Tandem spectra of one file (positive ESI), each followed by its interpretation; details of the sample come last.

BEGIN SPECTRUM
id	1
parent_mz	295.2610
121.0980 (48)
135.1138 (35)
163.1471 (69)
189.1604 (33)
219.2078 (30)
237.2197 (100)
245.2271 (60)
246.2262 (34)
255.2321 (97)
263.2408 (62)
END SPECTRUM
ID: Ion formula probably C19H35O2+. A better scan would help confirm this. Elutes at 7.2 min.

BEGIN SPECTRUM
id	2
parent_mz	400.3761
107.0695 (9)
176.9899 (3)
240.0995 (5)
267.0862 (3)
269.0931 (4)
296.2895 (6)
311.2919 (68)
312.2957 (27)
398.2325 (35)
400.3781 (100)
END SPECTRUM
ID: Ion formula probably C24H50NO3+. A better scan would help confirm this. (p = 0.84). Elutes at 7.2 min.
Peak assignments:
- 107.0695 C4H11O3+
- 311.2919 C20H39O2+ (loss of C4H11NO)
- 400.3781 precursor
Structure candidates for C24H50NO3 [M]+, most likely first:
- 2-hydroxyethyl-dimethyl-(2-octadecanoyloxyethyl)azanium, CCCCCCCCCCCCCCCCCC(=O)OCC[N+](C)(C)CCO 33%
- none of these 67%

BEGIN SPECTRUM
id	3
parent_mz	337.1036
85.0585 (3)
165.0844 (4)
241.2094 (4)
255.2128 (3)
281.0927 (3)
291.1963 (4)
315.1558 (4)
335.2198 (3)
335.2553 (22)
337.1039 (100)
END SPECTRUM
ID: Composition C18H18NaO5+; not identified further. This ion alone may not settle the call. Elutes at 7.2 min.

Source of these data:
Sample origin: Homo sapiens
Instrument: maXis
Study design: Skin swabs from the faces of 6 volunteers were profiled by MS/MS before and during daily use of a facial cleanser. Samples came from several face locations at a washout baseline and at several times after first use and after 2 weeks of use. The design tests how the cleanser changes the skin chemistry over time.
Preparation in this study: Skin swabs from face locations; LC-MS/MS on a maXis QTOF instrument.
Treatment: Colgate facial cleanser
Material: facial skin swab
Time: day 1, 0 hours after first use
Dataset: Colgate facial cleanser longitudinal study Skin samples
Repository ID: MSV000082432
